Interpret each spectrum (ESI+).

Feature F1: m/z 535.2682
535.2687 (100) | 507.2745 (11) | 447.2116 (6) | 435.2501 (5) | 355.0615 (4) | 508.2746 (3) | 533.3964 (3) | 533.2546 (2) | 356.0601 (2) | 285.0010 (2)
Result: Tentative composition C30H40NaO7+. A better scan would help confirm this. Retention time: 5.6 min.

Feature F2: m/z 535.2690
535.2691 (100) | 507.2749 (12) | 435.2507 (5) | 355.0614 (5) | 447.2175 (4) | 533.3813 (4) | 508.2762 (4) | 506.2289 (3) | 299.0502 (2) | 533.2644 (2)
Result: Tentative composition C30H40NaO7+. A better scan would help confirm this. Retention time: 5.6 min.

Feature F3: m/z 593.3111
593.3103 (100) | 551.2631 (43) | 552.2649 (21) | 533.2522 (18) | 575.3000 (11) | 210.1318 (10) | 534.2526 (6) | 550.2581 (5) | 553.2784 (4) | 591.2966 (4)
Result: Losses from the precursor: H2O to 575.3000, C3H6 to 551.2631. Retention time: 5.6 min.

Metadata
Organism or sample type: Moorena sp.
Acquired on: impact HD
Study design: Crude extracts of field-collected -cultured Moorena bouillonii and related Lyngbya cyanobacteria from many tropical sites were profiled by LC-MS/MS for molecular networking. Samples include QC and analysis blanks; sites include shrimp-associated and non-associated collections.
Material: cyanobacterial biomass
Extract: dichloromethane-methanol (2:1)
Setting: American Samoa
Latitude and longitude as deposited: 14.28 S, 170.64 W
Dataset: Moorena bouillonii extracts
